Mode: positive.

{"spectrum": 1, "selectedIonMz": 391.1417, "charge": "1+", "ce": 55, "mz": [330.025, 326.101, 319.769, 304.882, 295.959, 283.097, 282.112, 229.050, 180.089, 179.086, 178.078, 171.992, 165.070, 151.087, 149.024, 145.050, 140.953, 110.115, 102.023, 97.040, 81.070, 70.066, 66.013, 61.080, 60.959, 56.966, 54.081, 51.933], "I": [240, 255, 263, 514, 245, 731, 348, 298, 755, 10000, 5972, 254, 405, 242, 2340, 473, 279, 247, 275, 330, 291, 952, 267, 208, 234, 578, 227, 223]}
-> Likely formula C21H24N2O3 ([M+K]+, ion C21H24KN2O3+). Likely class: Fluorenes. This ion alone may not settle the call. Estimated probability 0.90. Eluted at 487 s.
Annotated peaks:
- 70.066 C4H8N+
- 149.024 C8H5O3+
- 165.070 C13H9+
- 178.078 C14H10+•
- 179.086 C14H11+

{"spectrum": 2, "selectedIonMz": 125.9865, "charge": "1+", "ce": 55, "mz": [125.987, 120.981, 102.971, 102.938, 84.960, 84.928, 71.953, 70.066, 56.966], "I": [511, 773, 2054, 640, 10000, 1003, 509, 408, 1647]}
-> Likely calcium adduct ion: CaC3H4NO2+. Estimated probability 0.65. Eluted at 483 s.

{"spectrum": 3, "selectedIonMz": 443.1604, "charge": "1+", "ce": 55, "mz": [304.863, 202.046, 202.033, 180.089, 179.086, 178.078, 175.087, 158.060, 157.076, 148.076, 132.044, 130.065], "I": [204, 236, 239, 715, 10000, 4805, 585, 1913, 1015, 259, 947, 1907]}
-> Likely formula C26H22N2O5 ([M+H]+, ion C26H23N2O5+). Estimated probability 0.85. Eluted at 479 s.
Annotated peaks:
- 130.065 C9H8N+
- 132.044 C8H6NO+
- 157.076 C10H9N2+
- 158.060 C10H8NO+
- 175.087 C10H11N2O+
- 178.078 C14H10+•
- 179.086 C14H11+
Ranked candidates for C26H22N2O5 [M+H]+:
- O=C(NC(CC1C(=O)Nc2ccccc21)C(=O)O)OCC1c2ccccc2-c2ccccc21 0.46
- O=C(O)C1CC2(O)c3ccccc3NC2N1C(=O)OCC1c2ccccc2-c2ccccc21 (in silico) 0.06
- none of these 0.48

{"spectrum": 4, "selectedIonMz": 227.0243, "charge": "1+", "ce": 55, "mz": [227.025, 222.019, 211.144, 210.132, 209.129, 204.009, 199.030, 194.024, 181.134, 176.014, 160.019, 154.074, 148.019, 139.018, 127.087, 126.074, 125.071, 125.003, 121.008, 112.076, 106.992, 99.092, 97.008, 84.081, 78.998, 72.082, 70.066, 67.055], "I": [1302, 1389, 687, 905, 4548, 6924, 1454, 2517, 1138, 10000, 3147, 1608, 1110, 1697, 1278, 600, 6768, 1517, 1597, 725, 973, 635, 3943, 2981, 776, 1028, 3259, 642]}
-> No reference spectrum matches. No confident formula. Losses from the precursor: CO to 199.030. Eluted at 485 s.

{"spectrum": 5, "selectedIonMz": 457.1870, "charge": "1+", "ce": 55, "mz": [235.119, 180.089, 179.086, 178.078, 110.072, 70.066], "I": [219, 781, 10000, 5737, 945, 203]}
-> Best ion formula, uncertain: C26H25N4O4+. Estimated probability 0.66. Eluted at 487 s.
Annotated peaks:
- 110.072 C5H8N3+
- 178.078 C14H10+•
- 179.086 C14H11+
Ranked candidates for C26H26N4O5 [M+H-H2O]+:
- O=C(NC(Cc1cnc[nH]1)C(=O)N1CCCC1C(=O)O)OCC1c2ccccc2-c2ccccc21 0.30
- none of these 0.70

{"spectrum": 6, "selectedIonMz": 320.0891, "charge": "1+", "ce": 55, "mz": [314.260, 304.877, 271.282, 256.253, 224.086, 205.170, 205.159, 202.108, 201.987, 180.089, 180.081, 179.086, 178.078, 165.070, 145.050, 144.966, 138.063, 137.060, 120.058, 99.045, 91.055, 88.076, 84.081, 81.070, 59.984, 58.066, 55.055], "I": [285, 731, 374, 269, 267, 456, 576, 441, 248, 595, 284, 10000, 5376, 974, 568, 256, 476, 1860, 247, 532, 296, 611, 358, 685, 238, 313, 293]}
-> Likely formula C17H15NO4 ([M+Na]+, ion C17H15NNaO4+). This ion alone may not settle the call. Estimated probability 0.73. Eluted at 481 s.
Annotated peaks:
- 81.070 C6H9+
- 99.045 C5H7O2+
- 137.060 C8H9O2+ (C9H6NNaO2 lost)
- 145.050 C6H9O4+ (C11H6NNa lost)
- 165.070 C13H9+ (C4H6NNaO4 lost)
- 178.078 C14H10+•
- 179.086 C14H11+ (C3H4NNaO4 lost)

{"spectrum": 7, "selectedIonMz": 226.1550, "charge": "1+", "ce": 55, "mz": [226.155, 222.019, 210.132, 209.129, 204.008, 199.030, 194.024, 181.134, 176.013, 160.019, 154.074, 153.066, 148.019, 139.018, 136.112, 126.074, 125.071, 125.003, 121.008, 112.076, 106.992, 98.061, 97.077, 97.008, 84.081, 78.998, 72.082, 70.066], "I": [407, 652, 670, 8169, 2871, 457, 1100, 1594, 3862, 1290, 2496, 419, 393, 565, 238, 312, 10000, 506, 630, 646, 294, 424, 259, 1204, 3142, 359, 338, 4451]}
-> Likely formula C11H19N3O2 ([M+H]+, ion C11H20N3O2+). Estimated probability 0.79. Eluted at 480 s.
Annotated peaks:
- 70.066 C4H8N+ (C7H12N2O2 lost)
- 84.081 C5H10N+ (C6H10N2O2 lost)
- 98.061 C5H8NO+ (C6H12N2O lost)
- 112.076 C6H10NO+ (C5H10N2O lost)
- 125.071 C6H9N2O+ (C5H11NO lost)
- 153.066 C7H9N2O2+ (C4H11N lost)
- 154.074 C7H10N2O2+•
- 181.134 C10H17N2O+ (CH3NO lost)
- 209.129 C11H17N2O2+ (NH3 lost)
- 226.155 C11H20N3O2+ precursor
Ranked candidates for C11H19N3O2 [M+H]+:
- NCCCCC1NC(=O)C2CCCN2C1=O 0.30
- none of these 0.70

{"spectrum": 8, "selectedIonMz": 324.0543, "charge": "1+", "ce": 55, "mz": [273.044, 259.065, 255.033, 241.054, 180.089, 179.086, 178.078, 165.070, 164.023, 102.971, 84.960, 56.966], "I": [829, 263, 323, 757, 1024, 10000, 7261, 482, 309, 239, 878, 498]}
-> Likely calcium adduct ion: CaC16H14NO4+. Estimated probability 0.53. Eluted at 488 s.

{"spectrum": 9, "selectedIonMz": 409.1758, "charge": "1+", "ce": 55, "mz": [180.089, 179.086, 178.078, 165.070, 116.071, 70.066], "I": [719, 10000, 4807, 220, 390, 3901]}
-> [M+H]+ of C23H24N2O5; a weak lead is CC(NC(=O)OCC1c2ccccc2-c2ccccc21)C(=O)N1CCCC1C(=O)O or something close to it. Likely class: Fluorenes. Estimated probability 0.52. Eluted at 483 s.
Annotated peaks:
- 70.066 C4H8N+
- 178.078 C14H10+•
- 179.086 C14H11+
Ranked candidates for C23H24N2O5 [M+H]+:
- CC(NC(=O)OCC1c2ccccc2-c2ccccc21)C(=O)N1CCCC1C(=O)O 0.40
- none of these 0.60

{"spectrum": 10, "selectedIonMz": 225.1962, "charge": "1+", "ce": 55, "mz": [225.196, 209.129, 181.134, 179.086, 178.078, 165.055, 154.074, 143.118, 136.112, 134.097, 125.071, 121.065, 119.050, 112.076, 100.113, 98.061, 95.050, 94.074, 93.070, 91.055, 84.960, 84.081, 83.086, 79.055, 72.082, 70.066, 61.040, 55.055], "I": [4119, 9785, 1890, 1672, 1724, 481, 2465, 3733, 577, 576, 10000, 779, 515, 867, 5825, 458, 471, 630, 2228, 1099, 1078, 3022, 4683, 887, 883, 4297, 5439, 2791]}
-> [M+H]+ of C13H24N2O; a weak lead is Dicyclohexylurea, O=C(NC1CCCCC1)NC1CCCCC1 or something close to it. Estimated probability 0.69. Eluted at 488 s.
Annotated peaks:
- 55.055 C4H7+ (C9H18N2O lost)
- 70.066 C4H8N+ (C9H17NO lost)
- 72.082 C4H10N+ (C9H15NO lost)
- 79.055 C6H7+ (C7H18N2O lost)
- 83.086 C6H11+ (C7H14N2O lost)
- 84.081 C5H10N+ (C8H15NO lost)
- 91.055 C7H7+ (C6H18N2O lost)
- 93.070 C7H9+ (C6H16N2O lost)
- 95.050 C6H7O+ (C7H18N2 lost)
- 98.061 C5H8NO+ (C8H17N lost)
- 100.113 C6H14N+ (C7H11NO lost)
- 112.076 C6H10NO+ (C7H15N lost)
- 119.050 C8H7O+ (C5H18N2 lost)
- 121.065 C8H9O+ (C5H16N2 lost)
- 125.071 C6H9N2O+ (C7H16 lost)
- 136.112 C9H14N+ (C4H11NO lost)
- 143.118 C7H15N2O+ (C6H10 lost)
- 181.134 C10H17N2O+ (C3H8 lost)
- 225.196 C13H25N2O+ precursor
Ranked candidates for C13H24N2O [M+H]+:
- Dicyclohexylurea, O=C(NC1CCCCC1)NC1CCCCC1 0.33
- none of these 0.67

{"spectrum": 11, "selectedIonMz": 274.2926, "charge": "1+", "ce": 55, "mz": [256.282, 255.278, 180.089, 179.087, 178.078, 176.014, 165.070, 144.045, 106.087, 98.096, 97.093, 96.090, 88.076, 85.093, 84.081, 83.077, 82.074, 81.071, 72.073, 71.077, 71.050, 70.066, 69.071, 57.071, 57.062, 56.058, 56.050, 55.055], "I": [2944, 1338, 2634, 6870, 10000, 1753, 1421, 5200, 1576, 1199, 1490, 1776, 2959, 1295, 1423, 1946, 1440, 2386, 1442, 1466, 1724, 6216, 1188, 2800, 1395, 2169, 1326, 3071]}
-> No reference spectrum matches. No confident formula. Losses from the precursor: H2O to 256.282. Low-mass fragments fit 71.050 C4H7O+. Eluted at 484 s.

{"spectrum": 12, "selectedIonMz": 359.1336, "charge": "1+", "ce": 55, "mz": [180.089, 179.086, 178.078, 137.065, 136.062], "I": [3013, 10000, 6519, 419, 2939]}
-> Likely formula C20H15N5O2 ([M+H]+, ion C20H16N5O2+). The selected precursor is its M+1 isotope peak. Estimated probability 0.76. Eluted at 482 s.

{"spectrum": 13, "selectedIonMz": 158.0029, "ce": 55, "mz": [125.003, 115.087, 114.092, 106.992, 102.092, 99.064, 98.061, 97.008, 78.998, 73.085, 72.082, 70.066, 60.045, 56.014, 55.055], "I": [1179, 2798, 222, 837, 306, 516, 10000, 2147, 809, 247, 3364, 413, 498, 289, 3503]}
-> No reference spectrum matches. No confident formula. The spectrum may be mixed. Eluted at 479 s.

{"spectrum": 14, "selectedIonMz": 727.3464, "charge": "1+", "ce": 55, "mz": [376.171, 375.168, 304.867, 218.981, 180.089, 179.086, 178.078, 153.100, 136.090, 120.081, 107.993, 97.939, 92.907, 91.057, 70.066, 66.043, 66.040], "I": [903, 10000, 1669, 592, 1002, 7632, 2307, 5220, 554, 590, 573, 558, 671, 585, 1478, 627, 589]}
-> Best ion formula, uncertain: C42H48N4NaO6+. Estimated probability 0.66. Eluted at 483 s.
Annotated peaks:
- 70.066 C4H8N+
- 107.993 CH2NO5+
- 120.081 C8H10N+
- 153.100 C6H14N2NaO+
- 178.078 C14H10+•
- 179.086 C14H11+

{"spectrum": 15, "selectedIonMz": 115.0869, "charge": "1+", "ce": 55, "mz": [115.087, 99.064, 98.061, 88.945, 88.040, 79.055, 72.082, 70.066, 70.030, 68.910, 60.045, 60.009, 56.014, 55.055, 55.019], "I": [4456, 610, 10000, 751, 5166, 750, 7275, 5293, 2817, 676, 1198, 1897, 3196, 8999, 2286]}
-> Likely formula C5H10N2O ([M+H]+, ion C5H11N2O+). Estimated probability 0.86. Eluted at 479 s.
Annotated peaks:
- 55.019 C3H3O+ (C2H8N2 lost)
- 55.055 C4H7+ (CH4N2O lost)
- 56.014 C2H2NO+ (C3H9N lost)
- 60.045 C2H6NO+ (C3H5N lost)
- 70.030 C3H4NO+ (C2H7N lost)
- 70.066 C4H8N+ (CH3NO lost)
- 72.082 C4H10N+ (HNCO lost)
- 98.061 C5H8NO+ (NH3 lost)
- 115.087 C5H11N2O+ precursor
Ranked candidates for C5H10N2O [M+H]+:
- 1,3-diazepan-2-one, O=C1NCCCCN1 0.16
- pyrrolidine-1-carboxamide, NC(=O)N1CCCC1 0.15
- none of these 0.69

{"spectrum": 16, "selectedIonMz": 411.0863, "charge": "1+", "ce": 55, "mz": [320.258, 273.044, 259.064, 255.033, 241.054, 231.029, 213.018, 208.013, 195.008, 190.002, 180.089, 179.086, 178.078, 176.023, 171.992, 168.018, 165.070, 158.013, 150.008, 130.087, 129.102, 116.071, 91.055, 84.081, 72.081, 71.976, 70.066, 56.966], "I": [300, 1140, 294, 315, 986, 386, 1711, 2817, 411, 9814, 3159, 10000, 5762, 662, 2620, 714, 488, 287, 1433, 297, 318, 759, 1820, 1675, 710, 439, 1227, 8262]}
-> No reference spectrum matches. No confident formula. Low-mass fragments fit 116.071 C5H10NO2+, 91.055 C7H7+, 84.081 C5H10N+, 72.081 C4H10N+. Possible markers: 91.055 (benzyl or tropylium), 84.081 (lysine or pipecolate immonium). Eluted at 489 s.

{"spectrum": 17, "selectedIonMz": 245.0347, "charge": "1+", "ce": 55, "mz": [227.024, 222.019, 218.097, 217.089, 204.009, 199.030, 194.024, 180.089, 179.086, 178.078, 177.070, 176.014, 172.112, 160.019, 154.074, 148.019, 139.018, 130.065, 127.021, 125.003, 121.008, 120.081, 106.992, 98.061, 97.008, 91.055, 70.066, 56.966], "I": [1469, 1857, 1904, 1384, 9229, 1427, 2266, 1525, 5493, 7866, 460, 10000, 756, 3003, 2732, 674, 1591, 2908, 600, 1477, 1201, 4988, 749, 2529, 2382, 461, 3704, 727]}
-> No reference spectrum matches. No confident formula. Losses from the precursor: H2O to 227.024, CH2O2 to 199.030. Low-mass fragments fit 98.061 C5H8NO+, 70.066 C4H8N+. Possible markers: 70.066 (proline immonium). Eluted at 482 s.

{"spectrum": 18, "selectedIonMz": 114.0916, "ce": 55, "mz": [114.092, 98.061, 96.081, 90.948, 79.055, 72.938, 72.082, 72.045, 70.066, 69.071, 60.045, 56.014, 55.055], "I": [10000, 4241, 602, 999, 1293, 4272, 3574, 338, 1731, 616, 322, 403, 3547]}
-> Likely formula C6H11NO ([M+H]+, ion C6H12NO+). Likely class: Lactams. Estimated probability 0.91. Eluted at 481 s.
Annotated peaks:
- 55.055 C4H7+ (C2H5NO lost)
- 56.014 C2H2NO+ (C4H10 lost)
- 60.045 C2H6NO+ (C4H6 lost)
- 69.071 C5H9+ (CH3NO lost)
- 70.066 C4H8N+ (C2H4O lost)
- 72.045 C3H6NO+ (C3H6 lost)
- 72.082 C4H10N+ (C2H2O lost)
- 79.055 C6H7+ (H2O + NH3 lost)
- 96.081 C6H10N+ (H2O lost)
- 98.061 C5H8NO+ (CH4 lost)
- 114.092 C6H12NO+ precursor
Ranked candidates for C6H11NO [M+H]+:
- Caprolactam, OC1=NCCCCC1 0.48
- N-acetylpyrrolidine, CC(=O)N1CCCC1 0.04
- 3-iminohexan-2-one, CCCC(=N)C(C)=O 0.04
- none of these 0.44

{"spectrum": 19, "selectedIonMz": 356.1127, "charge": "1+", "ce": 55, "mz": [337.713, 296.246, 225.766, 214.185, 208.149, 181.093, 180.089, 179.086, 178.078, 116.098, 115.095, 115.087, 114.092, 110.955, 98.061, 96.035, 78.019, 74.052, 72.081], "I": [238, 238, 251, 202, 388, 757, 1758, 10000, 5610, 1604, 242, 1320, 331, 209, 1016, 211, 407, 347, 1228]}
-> Likely formula C19H17NO6 ([M+H]+, ion C19H18NO6+). Estimated probability 0.77. Eluted at 479 s.
Annotated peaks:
- 72.081 C4H10N+
- 78.019 CH4NO3+
- 98.061 C5H8NO+
- 178.078 C14H10+•
- 179.086 C14H11+ (C5H7NO6 lost)
Ranked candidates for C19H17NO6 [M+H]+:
- 2-(9H-fluoren-9-ylmethoxycarbonylamino)butanedioic acid, O=C(O)CC(NC(=O)OCC1c2ccccc2-c2ccccc21)C(=O)O 0.19
- O=C(O)CCC(=O)NOC(=O)OCC1c2ccccc2-c2ccccc21 0.12
- O=C(O)CCC(=O)ONC(=O)OCC1c2ccccc2-c2ccccc21 (in silico) 0.09
- O=C(O)CCC(=O)NOC(=O)OCc1cccc2c1Cc1ccccc1-2 0.04
- none of these 0.56

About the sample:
Species: Bacteroides thetaiotaomicron
Mass spectrometer: Thermo Q-Exactive HF
Material: microbial cells
Time: 24 h
Treatment: 13C-labelled inulin tracer
Method: Fmoc-derivatization-LC-HRMS
Strain: ATCC 29148
Sample: sample source: Bacteroides thetaiotaomicron cells
Study: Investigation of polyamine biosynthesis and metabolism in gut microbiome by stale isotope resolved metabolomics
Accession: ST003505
